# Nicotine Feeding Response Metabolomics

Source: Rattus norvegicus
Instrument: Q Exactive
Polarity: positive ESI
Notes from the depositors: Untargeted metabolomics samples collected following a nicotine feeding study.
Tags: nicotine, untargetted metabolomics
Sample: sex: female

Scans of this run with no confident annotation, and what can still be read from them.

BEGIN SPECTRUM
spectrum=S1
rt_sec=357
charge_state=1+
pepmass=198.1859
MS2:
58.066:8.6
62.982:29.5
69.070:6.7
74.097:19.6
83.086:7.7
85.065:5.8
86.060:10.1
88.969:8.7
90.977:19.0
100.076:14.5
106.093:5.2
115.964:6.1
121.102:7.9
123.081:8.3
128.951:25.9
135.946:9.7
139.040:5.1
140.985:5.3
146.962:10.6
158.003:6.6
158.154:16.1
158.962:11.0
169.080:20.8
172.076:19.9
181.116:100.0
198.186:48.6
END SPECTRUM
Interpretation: Ion formula probably C12H24NO+. The call may need more than this one scan. Much of the strong signal is not assigned to this ion.

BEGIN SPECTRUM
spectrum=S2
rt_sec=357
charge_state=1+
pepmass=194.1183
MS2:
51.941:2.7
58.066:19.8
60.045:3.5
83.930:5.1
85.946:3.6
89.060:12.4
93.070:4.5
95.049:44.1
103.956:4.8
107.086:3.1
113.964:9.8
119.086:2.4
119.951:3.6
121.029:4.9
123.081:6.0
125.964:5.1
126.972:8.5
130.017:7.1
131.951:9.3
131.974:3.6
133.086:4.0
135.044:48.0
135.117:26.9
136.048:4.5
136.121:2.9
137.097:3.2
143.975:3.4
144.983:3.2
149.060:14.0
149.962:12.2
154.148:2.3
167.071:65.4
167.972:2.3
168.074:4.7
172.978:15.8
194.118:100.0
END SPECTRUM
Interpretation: Ion formula probably C11H16NO2+.
Fragment ions: 58.066 C3H8N+; 60.045 C2H6NO+; 93.070 C7H9+; 95.049 C6H7O+ (C5H9NO lost); 107.086 C8H11+ (C3H5NO2 lost); 121.029 C7H5O2+ (C4H11N lost); 123.081 C8H11O+ (C3H5NO lost); 135.044 C8H7O2+ (C3H9N lost); 135.117 C10H15+ (CHNO2 lost); 137.097 C9H13O+ (C2H3NO lost); 149.060 C9H9O2+ (C2H7N lost); 194.118 C11H16NO2+ (precursor)

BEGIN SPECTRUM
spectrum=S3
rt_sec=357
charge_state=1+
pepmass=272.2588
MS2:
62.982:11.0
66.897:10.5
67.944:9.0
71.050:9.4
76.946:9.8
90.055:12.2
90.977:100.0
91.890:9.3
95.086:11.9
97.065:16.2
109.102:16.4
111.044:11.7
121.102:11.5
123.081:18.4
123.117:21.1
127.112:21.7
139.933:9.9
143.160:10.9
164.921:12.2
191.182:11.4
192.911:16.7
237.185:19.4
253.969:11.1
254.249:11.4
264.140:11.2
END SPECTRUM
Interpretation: Composition C16H34NO2+; not identified further. Much of the strong signal is not assigned to this ion.
